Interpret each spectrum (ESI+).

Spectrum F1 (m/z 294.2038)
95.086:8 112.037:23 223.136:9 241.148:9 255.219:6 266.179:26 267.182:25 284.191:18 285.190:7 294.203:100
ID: Fragments: 112.037 C3H7NNaO2+, 95.086 C7H11+. Ion formula C15H29NNaO3+; adduct and structure open. RT 374 s.

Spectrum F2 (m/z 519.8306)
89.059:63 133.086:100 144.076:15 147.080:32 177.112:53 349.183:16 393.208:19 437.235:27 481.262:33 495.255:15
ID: Low-mass fragments fit 144.076 C5H10N3O2+, 133.086 C6H13O3+, 89.059 C4H9O2+. Commonly read as 133.086 (polyethylene glycol unit), 89.059 (polyethylene glycol unit), though other structures fit. No formula scored well. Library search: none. RT 370 s.

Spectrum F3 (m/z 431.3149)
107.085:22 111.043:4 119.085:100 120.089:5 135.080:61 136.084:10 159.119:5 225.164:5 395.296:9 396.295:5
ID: Ion C27H43O4+, likely [M+H]+ of C27H42O4; structure open. (p = 0.82). RT 342 s.

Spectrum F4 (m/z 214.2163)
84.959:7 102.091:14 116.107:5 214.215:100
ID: Main product ions: 116.107 C6H14NO+, 102.091 C5H12NO+. Ion C13H28NO+, likely [M+H]+ of C13H27NO; structure open. (p = 0.88). RT 384 s.

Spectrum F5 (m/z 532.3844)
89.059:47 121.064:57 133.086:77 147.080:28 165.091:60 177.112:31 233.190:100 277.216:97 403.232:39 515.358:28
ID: Main product ions: 277.216 C18H29O2+, 233.190 C16H25O+. Likely CC(C)(C)CC(C)(C)c1ccc(OCCOCCOCCOCCOCCOCCOCCO)cc1 (C28H50O8, [M+NH4]+). Class: Benzene and substituted derivatives. (p = 0.76). RT 397 s.
Possible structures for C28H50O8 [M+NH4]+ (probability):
0.76 CC(C)(C)CC(C)(C)c1ccc(OCCOCCOCCOCCOCCOCCOCCO)cc1
0.24 not listed

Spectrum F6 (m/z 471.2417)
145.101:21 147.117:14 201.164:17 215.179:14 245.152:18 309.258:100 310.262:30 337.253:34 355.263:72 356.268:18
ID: Ion C24H39O7S+, likely [M+H]+ of C24H38O7S; structure open. Class: Steroids and steroid derivatives. (p = 0.85). RT 291 s.
Possible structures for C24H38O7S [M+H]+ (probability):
0.13 CC(CCC(=O)O)C1CCC2C3CCC4CC(OS(=O)(=O)O)CCC4(C)C3CC(=O)C12C (in silico)
0.87 not listed

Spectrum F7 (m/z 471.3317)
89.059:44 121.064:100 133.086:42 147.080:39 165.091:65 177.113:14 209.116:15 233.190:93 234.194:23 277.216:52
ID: Tentatively CC(C)(C)CC(C)(C)c1ccc(OCCOCCOCCOCCOCCOCCO)cc1 (C26H46O7, [M+H]+). Class: Benzene and substituted derivatives. (p = 0.64). RT 399 s.
Possible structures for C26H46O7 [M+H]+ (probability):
0.64 CC(C)(C)CC(C)(C)c1ccc(OCCOCCOCCOCCOCCOCCO)cc1
0.36 not listed

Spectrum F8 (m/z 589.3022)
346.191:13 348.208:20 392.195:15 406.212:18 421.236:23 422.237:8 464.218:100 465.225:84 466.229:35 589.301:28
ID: Ion C33H41N4O6+, likely [M+H]+ of C33H40N4O6; structure open. Class: Tetrapyrroles and derivatives. (p = 0.87). RT 276 s.
Possible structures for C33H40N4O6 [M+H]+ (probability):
0.13 CC=C1C(=CC2=NC(=Cc3[nH]c(CC4NC(=O)C(CC)=C4C)c(C)c3CCC(=O)O)C(CCC(=O)O)=C2C)NC(=O)C1C (in silico)
0.87 not listed

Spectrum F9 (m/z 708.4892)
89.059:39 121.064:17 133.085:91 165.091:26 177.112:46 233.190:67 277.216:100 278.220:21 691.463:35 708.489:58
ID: Ion C36H70NO12+, likely [M+NH4]+ of C36H66O12; structure open. (p = 0.88). RT 395 s.
Possible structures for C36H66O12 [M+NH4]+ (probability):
0.44 Octoxynol-11, CC(C)(C)CC(C)(C)c1ccc(OCCOCCOCCOCCOCCOCCOCCOCCOCCOCCOCCO)cc1
0.20 CCCCCCCCc1ccc(OCCOCCOCCOCCOCCOCCOCCOCCOCCOCCOCCO)cc1
0.36 not listed

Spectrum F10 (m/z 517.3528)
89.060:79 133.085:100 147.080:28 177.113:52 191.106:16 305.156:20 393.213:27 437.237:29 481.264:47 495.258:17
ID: Low-mass fragments fit 89.060 C4H9O2+. Commonly read as 89.060 (polyethylene glycol unit), though other structures fit. No formula scored well. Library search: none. RT 372 s.

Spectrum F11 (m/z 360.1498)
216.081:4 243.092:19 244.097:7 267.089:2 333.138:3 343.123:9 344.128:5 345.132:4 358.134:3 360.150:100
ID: Precursor loses NH3 to 343.123, HCN to 333.138. Ion formula C25H18N3+; adduct and structure open. This scan alone may not settle the call. RT 283 s.

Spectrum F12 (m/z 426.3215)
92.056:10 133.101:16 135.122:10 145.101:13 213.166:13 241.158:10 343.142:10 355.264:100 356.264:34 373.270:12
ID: Ion formula C24H44NO5+; adduct and structure open. RT 274 s.

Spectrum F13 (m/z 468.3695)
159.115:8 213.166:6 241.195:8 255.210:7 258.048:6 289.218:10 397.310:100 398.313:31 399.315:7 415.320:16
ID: Ion formula C27H50NO5+; adduct and structure open. This scan alone may not settle the call. RT 361 s.

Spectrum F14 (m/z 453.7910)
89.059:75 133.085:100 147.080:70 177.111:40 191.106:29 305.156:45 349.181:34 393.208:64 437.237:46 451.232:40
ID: Low-mass fragments fit 133.085 C6H13O3+, 89.059 C4H9O2+. Commonly read as 133.085 (polyethylene glycol unit), 89.059 (polyethylene glycol unit), though other structures fit. No formula scored well. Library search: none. RT 370 s.

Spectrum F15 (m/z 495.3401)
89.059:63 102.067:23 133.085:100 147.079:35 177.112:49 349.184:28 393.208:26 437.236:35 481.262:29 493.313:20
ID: Low-mass fragments fit 89.059 C4H9O2+. Commonly read as 89.059 (polyethylene glycol unit), though other structures fit. No formula scored well. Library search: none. RT 372 s.

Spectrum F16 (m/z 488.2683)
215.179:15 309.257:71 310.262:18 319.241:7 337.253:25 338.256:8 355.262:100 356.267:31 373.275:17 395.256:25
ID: Main product ions: 309.257 C23H33+, 215.179 C16H23+. Ion C24H42NO7S+, likely [M+NH4]+ of C24H38O7S; structure open. RT 292 s.

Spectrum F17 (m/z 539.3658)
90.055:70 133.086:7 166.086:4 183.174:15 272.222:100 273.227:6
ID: Low-mass fragments fit 133.086 C6H13O3+, 90.055 C3H8NO2+. No formula scored well. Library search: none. RT 373 s.

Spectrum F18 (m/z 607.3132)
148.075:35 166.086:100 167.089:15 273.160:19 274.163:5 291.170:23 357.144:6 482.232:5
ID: Ion C33H43N4O7+, likely [M+H]+ of C33H42N4O7; structure open. Class: Tetrapyrroles and derivatives. (p = 0.71). RT 285 s.

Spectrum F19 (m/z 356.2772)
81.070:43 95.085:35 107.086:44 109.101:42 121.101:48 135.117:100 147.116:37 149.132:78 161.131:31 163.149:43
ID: Low-mass fragments fit 149.132 C11H17+, 135.117 C10H15+, 121.101 C9H13+. No formula scored well. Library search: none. RT 410 s.

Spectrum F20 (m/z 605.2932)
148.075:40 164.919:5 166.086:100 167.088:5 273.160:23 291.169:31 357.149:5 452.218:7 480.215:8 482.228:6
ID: No formula scored well. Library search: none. RT 284 s.

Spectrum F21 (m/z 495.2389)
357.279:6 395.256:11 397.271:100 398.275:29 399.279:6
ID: Likely Ursodeoxycholic acid 3-sulfate, CC(CCC(=O)O)C1CCC2C3C(O)CC4CC(OS(=O)(=O)O)CCC4(C)C3CCC12C or a close isomer (C24H40O7S, [M+Na]+). Class: Steroids and steroid derivatives. (p = 0.78). RT 296 s.
Possible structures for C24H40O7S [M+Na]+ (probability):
0.10 CC(CCC(=O)O)C1CCC2C3CCC4CC(OS(=O)(=O)O)CCC4(C)C3CC(O)C12C
0.05 deoxycholic acid 12-sulfate, CC(CCC(=O)O)C1CCC2C3CCC4CC(O)CCC4(C)C3CC(OS(=O)(=O)O)C12C
0.04 Ursodeoxycholic acid 3-sulfate, CC(CCC(=O)O)C1CCC2C3C(O)CC4CC(OS(=O)(=O)O)CCC4(C)C3CCC12C
0.81 not listed

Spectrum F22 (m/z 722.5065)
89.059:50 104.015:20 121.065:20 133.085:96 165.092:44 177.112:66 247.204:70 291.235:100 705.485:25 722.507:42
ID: Ion formula C37H72NO12+; adduct and structure open. (p = 0.97). RT 418 s.

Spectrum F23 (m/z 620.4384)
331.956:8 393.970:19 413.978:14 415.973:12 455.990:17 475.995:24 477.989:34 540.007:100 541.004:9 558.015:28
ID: No formula scored well. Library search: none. RT 367 s.

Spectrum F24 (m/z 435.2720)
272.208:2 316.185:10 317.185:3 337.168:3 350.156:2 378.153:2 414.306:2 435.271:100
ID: Ion formula C23H40NaO6+; adduct and structure open. This ion alone may not settle the call. RT 382 s.

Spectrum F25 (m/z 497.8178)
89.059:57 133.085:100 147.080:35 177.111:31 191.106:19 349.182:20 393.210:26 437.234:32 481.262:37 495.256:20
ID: Low-mass fragments fit 133.085 C6H13O3+. Commonly read as 133.085 (polyethylene glycol unit), though other structures fit. No formula scored well. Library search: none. RT 371 s.

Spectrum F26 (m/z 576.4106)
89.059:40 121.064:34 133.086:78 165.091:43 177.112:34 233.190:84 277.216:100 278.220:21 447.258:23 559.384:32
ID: Tentatively Anapoe-X-114, CC(C)(C)CC(C)(C)c1ccc(OCCOCCOCCOCCOCCOCCOCCOCCO)cc1 (C30H54O9, [M+NH4]+). Class: Benzene and substituted derivatives. (p = 0.59). RT 397 s.
Possible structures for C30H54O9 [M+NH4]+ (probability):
0.59 Anapoe-X-114, CC(C)(C)CC(C)(C)c1ccc(OCCOCCOCCOCCOCCOCCOCCOCCO)cc1
0.41 not listed

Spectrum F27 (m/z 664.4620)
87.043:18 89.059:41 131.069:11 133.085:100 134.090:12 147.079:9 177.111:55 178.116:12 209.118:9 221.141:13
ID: Ion formula probably C34H66NO11+. (p = 0.69). RT 369 s.
Possible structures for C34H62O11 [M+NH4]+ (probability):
0.35 Oxtoxynol-10, CC(C)(C)CC(C)(C)c1ccc(OCCOCCOCCOCCOCCOCCOCCOCCOCCOCCO)cc1
0.08 CCCCCCCCc1ccc(OCCOCCOCCOCCOCCOCCOCCOCCOCCOCCO)cc1
0.06 CCCCCCCCc1ccccc1OCCOCCOCCOCCOCCOCCOCCOCCOCCOCCO
0.06 CC(C)(C)c1ccc(OCCOCCOCCOCCOCCOCCOCCOCCOCCOCCO)c(C(C)(C)C)c1
0.05 CCCCCC(C)(C)c1ccc(OCCOCCOCCOCCOCCOCCOCCOCCOCCOCCO)cc1
0.40 not listed

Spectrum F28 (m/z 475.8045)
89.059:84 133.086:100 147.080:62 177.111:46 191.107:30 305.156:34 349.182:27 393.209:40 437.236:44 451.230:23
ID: Low-mass fragments fit 147.080 C10H11O+, 133.086 C6H13O3+, 89.059 C4H9O2+. Commonly read as 133.086 (polyethylene glycol unit), 89.059 (polyethylene glycol unit), though other structures fit. No formula scored well. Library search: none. RT 369 s.

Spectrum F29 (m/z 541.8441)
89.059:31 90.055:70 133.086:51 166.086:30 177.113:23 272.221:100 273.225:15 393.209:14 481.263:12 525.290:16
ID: Low-mass fragments fit 133.086 C6H13O3+, 90.055 C3H8NO2+, 89.059 C4H9O2+. Commonly read as 133.086 (polyethylene glycol unit), 89.059 (polyethylene glycol unit), though other structures fit. No formula scored well. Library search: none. RT 373 s.

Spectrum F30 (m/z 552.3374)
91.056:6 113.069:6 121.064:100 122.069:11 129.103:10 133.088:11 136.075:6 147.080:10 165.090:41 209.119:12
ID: Fragments: 165.090 C10H13O2+, 147.080 C10H11O+, 121.064 C8H9O+. Likely OCCOCCOCCOCCOCCOCCOCCOCCOCCOCCOc1ccccc1 (C26H46O11, [M+NH4]+). (p = 0.71). RT 269 s.
Possible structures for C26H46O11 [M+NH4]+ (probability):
0.71 OCCOCCOCCOCCOCCOCCOCCOCCOCCOCCOc1ccccc1
0.29 not listed

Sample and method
Organism or sample type: Homo sapiens
MS platform: maXis
Preparation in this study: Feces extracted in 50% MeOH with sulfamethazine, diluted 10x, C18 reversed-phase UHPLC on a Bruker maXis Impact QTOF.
Material: feces
Treatment: with buffer
Extract: 50% methanol
Method: C18 RP-UHPLC, Bruker maXis Impact
Clinical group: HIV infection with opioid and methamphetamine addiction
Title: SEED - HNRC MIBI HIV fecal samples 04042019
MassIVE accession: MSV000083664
